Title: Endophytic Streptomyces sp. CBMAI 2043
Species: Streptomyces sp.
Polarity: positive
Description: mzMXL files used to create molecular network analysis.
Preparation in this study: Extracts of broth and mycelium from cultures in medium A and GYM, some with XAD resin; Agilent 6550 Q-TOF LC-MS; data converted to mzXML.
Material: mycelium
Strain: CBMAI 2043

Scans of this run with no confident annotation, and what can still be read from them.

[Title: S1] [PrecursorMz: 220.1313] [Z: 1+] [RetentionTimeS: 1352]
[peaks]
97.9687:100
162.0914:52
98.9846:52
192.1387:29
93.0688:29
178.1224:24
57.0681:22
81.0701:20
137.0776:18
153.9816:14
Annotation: Ion formula probably C13H18NO2+. Some main peaks are unassigned, so the spectrum may be mixed.

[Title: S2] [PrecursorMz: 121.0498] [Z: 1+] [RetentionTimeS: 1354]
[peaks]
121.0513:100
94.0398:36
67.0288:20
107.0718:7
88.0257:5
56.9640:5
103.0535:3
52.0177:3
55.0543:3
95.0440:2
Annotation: Tentatively Purine, c1ncc2nc[nH]c2n1 (C5H4N4, [M+H]+). (p = 0.69).
Annotated peaks: 52.0177 C3H2N+ (loss of C2H3N3); 67.0288 C3H3N2+ (loss of C2H2N2); 94.0398 C4H4N3+ (loss of HCN); 121.0513 C5H5N4+ precursor
Possible structures for C5H4N4 [M+H]+ (probability): Purine, c1ncc2nc[nH]c2n1 (0.69); 2,4,7,8-tetrazabicyclo[4.2.1]nona-1(8),2,4,6(9)-tetraene, C1=NC=Nc2cc1[nH]n2 (0.03); none of these (0.28)

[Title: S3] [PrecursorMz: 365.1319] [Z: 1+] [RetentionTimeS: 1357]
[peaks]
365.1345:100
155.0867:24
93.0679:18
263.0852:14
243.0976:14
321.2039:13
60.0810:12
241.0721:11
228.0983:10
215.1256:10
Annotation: Ion formula probably C18H25N2O2S2+. This scan alone may not settle the call.

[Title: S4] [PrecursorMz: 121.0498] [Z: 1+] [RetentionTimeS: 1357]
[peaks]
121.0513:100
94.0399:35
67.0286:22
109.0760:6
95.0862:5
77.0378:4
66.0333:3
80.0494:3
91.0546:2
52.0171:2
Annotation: Tentatively Purine, c1ncc2nc[nH]c2n1 (C5H4N4, [M+H]+). This scan alone may not settle the call. (p = 0.66).
Annotated peaks: 66.0333 C4H4N+ (loss of CHN3); 67.0286 C3H3N2+ (loss of C2H2N2); 94.0399 C4H4N3+ (loss of HCN); 121.0513 C5H5N4+ precursor
Possible structures for C5H4N4 [M+H]+ (probability): Purine, c1ncc2nc[nH]c2n1 (0.66); 2,4,7,8-tetrazabicyclo[4.2.1]nona-1(8),2,4,6(9)-tetraene, C1=NC=Nc2cc1[nH]n2 (0.03); none of these (0.31)

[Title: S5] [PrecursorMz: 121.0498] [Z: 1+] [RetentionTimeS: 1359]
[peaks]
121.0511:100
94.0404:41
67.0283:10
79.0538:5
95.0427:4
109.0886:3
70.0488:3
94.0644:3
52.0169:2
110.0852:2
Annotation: Tentatively Purine, c1ncc2nc[nH]c2n1 (C5H4N4, [M+H]+). This scan alone may not settle the call. (p = 0.52).
Annotated peaks: 67.0283 C3H3N2+ (loss of C2H2N2); 94.0404 C4H4N3+ (loss of HCN); 121.0511 C5H5N4+ precursor
Possible structures for C5H4N4 [M+H]+ (probability): Purine, c1ncc2nc[nH]c2n1 (0.52); 2,4,7,8-tetrazabicyclo[4.2.1]nona-1(8),2,4,6(9)-tetraene, C1=NC=Nc2cc1[nH]n2 (0.10); 2-(1H-azirin-2-yl)-1,3,5-triazine, C1=C(c2ncncn2)N1 (0.03); none of these (0.35)

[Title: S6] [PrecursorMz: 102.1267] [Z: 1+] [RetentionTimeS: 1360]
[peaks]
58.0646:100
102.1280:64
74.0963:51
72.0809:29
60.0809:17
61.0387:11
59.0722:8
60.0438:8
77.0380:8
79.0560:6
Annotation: Tentatively Triethylamine, CCN(CC)CC (C6H15N, [M+H]+). Class: Organonitrogen compounds. (p = 0.63).
Annotated peaks: 58.0646 C3H8N+ (loss of C3H8); 60.0809 C3H10N+ (loss of C3H6); 72.0809 C4H10N+ (loss of C2H6); 74.0963 C4H12N+ (loss of C2H4); 102.1280 C6H16N+ precursor
Possible structures for C6H15N [M+H]+ (probability): Triethylamine, CCN(CC)CC (0.63); none of these (0.37)

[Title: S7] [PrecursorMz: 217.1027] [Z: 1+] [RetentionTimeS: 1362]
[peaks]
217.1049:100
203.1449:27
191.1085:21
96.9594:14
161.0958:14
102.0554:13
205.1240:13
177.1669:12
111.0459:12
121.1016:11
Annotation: Fragments with one fitting formula: 121.1016 C9H13+, 102.0554 C4H8NO2+.

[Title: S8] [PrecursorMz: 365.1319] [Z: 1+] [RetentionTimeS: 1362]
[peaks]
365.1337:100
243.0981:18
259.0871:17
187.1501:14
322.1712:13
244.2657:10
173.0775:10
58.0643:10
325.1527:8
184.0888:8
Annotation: Ion formula probably C18H25N2O2S2+. This scan alone may not settle the call.

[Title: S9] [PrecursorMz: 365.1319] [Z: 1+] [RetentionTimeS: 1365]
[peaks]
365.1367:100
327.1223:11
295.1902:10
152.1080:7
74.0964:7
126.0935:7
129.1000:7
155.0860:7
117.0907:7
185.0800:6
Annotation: Ion formula probably C18H25N2O2S2+. This scan alone may not settle the call.

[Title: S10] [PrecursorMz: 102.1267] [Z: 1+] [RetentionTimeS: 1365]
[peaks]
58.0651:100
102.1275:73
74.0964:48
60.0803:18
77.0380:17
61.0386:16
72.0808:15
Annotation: Tentatively Triethylamine, CCN(CC)CC (C6H15N, [M+H]+). Class: Organonitrogen compounds. (p = 0.63).
Annotated peaks: 58.0651 C3H8N+ (loss of C3H8); 60.0803 C3H10N+ (loss of C3H6); 72.0808 C4H10N+ (loss of C2H6); 74.0964 C4H12N+ (loss of C2H4); 102.1275 C6H16N+ precursor
Possible structures for C6H15N [M+H]+ (probability): Triethylamine, CCN(CC)CC (0.63); none of these (0.37)

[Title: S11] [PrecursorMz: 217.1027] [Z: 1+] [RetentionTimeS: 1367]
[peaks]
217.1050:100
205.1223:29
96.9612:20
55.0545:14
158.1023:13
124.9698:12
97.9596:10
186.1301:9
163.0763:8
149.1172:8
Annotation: Fragments with one fitting formula: 55.0545 C4H7+.

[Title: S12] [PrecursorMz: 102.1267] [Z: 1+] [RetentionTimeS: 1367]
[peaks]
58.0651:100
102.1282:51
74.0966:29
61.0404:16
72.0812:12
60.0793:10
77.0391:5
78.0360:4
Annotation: Tentatively Triethylamine, CCN(CC)CC (C6H15N, [M+H]+). Class: Organonitrogen compounds. (p = 0.63).
Annotated peaks: 58.0651 C3H8N+ (loss of C3H8); 72.0812 C4H10N+ (loss of C2H6); 74.0966 C4H12N+ (loss of C2H4); 102.1282 C6H16N+ precursor
Possible structures for C6H15N [M+H]+ (probability): Triethylamine, CCN(CC)CC (0.63); none of these (0.37)

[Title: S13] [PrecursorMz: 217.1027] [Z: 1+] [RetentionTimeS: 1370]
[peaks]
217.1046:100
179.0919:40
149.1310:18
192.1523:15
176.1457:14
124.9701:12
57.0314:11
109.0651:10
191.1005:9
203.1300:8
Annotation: Fragments with one fitting formula: 109.0651 C7H9O+.

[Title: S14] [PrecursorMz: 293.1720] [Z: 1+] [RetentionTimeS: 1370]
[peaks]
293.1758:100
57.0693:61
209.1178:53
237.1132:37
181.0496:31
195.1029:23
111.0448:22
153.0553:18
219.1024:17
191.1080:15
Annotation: Ion formula C17H25O4+; adduct and structure open. This scan alone may not settle the call. (p = 0.95).
Annotated peaks: 57.0693 C4H9+; 111.0448 C6H7O2+; 153.0553 C8H9O3+; 181.0496 C9H9O4+; 209.1178 C12H17O3+ (loss of C5H8O); 219.1024 C13H15O3+ (loss of C4H10O); 237.1132 C13H17O4+ (loss of C4H8); 293.1758 C17H25O4+ precursor
Possible structures for C17H24O4 [M+H]+ (probability): CCC(C)C(=O)c1c(OC)cc2c(c1O)CCC(C)(C)O2 (0.06); 4-O-(2-ethylhexyl) 1-O-methyl benzene-1,4-dicarboxylate, CCCCC(CC)COC(=O)c1ccc(C(=O)OC)cc1 (0.04); none of these (0.90)

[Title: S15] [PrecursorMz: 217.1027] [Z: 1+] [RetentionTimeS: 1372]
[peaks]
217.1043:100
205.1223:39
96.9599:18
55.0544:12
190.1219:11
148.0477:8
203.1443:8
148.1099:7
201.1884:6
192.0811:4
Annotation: Fragments with one fitting formula: 55.0544 C4H7+.

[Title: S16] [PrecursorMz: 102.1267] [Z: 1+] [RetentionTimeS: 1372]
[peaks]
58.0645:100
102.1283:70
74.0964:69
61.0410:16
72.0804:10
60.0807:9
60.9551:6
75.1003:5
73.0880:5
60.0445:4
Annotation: Tentatively Triethylamine, CCN(CC)CC (C6H15N, [M+H]+). (p = 0.63).
Annotated peaks: 58.0645 C3H8N+ (loss of C3H8); 60.0807 C3H10N+ (loss of C3H6); 72.0804 C4H10N+ (loss of C2H6); 74.0964 C4H12N+ (loss of C2H4); 102.1283 C6H16N+ precursor
Possible structures for C6H15N [M+H]+ (probability): Triethylamine, CCN(CC)CC (0.63); none of these (0.37)

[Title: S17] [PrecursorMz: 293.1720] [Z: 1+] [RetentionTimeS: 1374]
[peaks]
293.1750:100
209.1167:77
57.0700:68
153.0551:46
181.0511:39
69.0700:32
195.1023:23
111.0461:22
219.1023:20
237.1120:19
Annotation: Ion formula C17H25O4+; adduct and structure open. This scan alone may not settle the call. (p = 0.94).
Annotated peaks: 57.0700 C4H9+; 69.0700 C5H9+; 153.0551 C8H9O3+; 195.1023 C11H15O3+ (loss of C6H10O); 209.1167 C12H17O3+ (loss of C5H8O); 219.1023 C13H15O3+ (loss of C4H10O); 237.1120 C13H17O4+ (loss of C4H8); 293.1750 C17H25O4+ precursor

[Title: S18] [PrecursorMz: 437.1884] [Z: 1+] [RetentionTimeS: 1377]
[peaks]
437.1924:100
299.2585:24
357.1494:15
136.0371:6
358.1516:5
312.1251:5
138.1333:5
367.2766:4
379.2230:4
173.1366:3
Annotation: Not annotated.

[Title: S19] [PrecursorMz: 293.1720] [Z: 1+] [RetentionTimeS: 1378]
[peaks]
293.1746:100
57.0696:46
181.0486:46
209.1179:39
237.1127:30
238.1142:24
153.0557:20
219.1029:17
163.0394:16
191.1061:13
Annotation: Neutral losses: C4H8 to 237.1127. Fragments with one fitting formula: 57.0696 C4H9+.

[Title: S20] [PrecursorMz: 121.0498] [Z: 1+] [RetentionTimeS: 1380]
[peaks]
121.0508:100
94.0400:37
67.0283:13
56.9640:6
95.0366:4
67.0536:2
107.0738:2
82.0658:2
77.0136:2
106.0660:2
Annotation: Tentatively Purine, c1ncc2nc[nH]c2n1 (C5H4N4, [M+H]+). (p = 0.69).
Annotated peaks: 67.0283 C3H3N2+ (loss of C2H2N2); 77.0136 C4HN2+ (loss of CH4N2); 94.0400 C4H4N3+ (loss of HCN); 121.0508 C5H5N4+ precursor
Possible structures for C5H4N4 [M+H]+ (probability): Purine, c1ncc2nc[nH]c2n1 (0.69); 2,4,7,8-tetrazabicyclo[4.2.1]nona-1(8),2,4,6(9)-tetraene, C1=NC=Nc2cc1[nH]n2 (0.03); none of these (0.28)

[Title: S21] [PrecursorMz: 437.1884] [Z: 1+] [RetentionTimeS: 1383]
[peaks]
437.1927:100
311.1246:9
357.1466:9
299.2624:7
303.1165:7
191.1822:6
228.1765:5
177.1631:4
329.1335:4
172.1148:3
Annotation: No confident match or formula.

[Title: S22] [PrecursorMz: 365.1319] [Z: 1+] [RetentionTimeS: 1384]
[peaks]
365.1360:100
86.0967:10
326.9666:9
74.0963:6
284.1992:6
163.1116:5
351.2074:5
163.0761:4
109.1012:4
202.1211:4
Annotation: Fragments with one fitting formula: 109.1012 C8H13+, 86.0967 C5H12N+, 74.0963 C4H12N+. Commonly read as 86.0967 (leucine or isoleucine immonium), though other structures fit.

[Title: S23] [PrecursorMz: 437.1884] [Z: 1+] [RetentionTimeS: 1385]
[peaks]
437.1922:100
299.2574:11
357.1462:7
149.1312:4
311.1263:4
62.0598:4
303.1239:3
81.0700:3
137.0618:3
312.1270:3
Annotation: Fragments with one fitting formula: 81.0700 C6H9+, 62.0598 C2H8NO+.

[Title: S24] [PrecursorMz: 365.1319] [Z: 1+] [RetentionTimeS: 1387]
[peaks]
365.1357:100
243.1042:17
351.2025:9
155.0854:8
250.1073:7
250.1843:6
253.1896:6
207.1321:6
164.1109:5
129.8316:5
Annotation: Fragments with one fitting formula: 155.0854 C12H11+.

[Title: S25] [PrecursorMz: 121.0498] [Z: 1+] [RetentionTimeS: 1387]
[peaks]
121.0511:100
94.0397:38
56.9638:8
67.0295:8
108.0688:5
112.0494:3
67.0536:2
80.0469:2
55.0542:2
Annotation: Tentatively Purine, c1ncc2nc[nH]c2n1 (C5H4N4, [M+H]+). (p = 0.69).
Annotated peaks: 67.0295 C3H3N2+ (loss of C2H2N2); 94.0397 C4H4N3+ (loss of HCN); 121.0511 C5H5N4+ precursor
Possible structures for C5H4N4 [M+H]+ (probability): Purine, c1ncc2nc[nH]c2n1 (0.69); 2,4,7,8-tetrazabicyclo[4.2.1]nona-1(8),2,4,6(9)-tetraene, C1=NC=Nc2cc1[nH]n2 (0.03); none of these (0.28)

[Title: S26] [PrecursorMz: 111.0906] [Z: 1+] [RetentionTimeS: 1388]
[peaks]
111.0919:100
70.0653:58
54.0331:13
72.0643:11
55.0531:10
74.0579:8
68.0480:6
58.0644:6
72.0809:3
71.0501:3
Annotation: Ion formula probably C6H11N2+. This spectrum alone may not be enough to confirm it. (p = 0.84).
Annotated peaks: 54.0331 C3H4N+ (loss of C3H7N); 58.0644 C3H8N+ (loss of C3H3N); 70.0653 C4H8N+ (loss of C2H3N); 72.0809 C4H10N+ (loss of C2HN); 111.0919 C6H11N2+ precursor

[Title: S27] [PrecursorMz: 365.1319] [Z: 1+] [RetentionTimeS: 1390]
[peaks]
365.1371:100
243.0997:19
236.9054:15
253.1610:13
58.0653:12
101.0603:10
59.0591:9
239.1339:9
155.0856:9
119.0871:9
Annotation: Fragments with one fitting formula: 155.0856 C12H11+, 101.0603 C5H9O2+, 58.0653 C3H8N+.

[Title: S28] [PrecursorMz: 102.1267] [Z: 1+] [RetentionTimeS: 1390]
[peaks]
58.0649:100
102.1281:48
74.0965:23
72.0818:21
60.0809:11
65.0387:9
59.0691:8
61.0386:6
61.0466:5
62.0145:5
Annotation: Ion formula probably C6H16N+. This spectrum alone may not be enough to confirm it. (p = 0.84).
Annotated peaks: 58.0649 C3H8N+ (loss of C3H8); 60.0809 C3H10N+ (loss of C3H6); 72.0818 C4H10N+ (loss of C2H6); 74.0965 C4H12N+ (loss of C2H4); 102.1281 C6H16N+ precursor
Possible structures for C6H15N [M+H]+ (probability): Triethylamine, CCN(CC)CC (0.44); none of these (0.56)

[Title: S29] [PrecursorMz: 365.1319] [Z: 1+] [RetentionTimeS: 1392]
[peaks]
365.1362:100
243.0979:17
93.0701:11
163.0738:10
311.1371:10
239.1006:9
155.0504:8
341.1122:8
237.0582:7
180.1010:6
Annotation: Fragments with one fitting formula: 93.0701 C7H9+.

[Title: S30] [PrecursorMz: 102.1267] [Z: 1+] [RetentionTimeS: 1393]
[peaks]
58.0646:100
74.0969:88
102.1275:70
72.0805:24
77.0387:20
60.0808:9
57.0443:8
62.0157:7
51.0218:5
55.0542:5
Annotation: Tentatively Triethylamine, CCN(CC)CC (C6H15N, [M+H]+). (p = 0.63).
Annotated peaks: 55.0542 C4H7+ (loss of C2H9N); 58.0646 C3H8N+ (loss of C3H8); 60.0808 C3H10N+ (loss of C3H6); 72.0805 C4H10N+ (loss of C2H6); 74.0969 C4H12N+ (loss of C2H4); 102.1275 C6H16N+ precursor
Possible structures for C6H15N [M+H]+ (probability): Triethylamine, CCN(CC)CC (0.63); none of these (0.37)

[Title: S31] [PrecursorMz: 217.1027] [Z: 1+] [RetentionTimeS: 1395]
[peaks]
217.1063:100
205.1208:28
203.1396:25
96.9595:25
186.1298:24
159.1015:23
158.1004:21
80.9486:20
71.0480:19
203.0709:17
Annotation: Not annotated.

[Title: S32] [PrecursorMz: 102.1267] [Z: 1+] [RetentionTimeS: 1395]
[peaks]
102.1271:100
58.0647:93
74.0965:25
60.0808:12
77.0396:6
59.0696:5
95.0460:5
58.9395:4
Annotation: Ion formula probably C6H16N+. This spectrum alone may not be enough to confirm it. (p = 0.84).
Annotated peaks: 58.0647 C3H8N+ (loss of C3H8); 60.0808 C3H10N+ (loss of C3H6); 74.0965 C4H12N+ (loss of C2H4); 102.1271 C6H16N+ precursor
Possible structures for C6H15N [M+H]+ (probability): Triethylamine, CCN(CC)CC (0.44); none of these (0.56)

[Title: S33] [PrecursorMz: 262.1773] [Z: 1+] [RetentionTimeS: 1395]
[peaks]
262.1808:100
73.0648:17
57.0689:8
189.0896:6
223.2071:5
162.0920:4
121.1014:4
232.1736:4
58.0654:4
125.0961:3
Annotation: Ion formula probably C16H24NO2+.

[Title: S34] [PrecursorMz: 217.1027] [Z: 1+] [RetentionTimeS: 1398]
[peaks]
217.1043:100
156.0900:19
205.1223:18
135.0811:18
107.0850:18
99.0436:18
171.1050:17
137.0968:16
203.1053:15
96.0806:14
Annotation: Fragments with one fitting formula: 137.0968 C9H13O+, 107.0850 C8H11+.
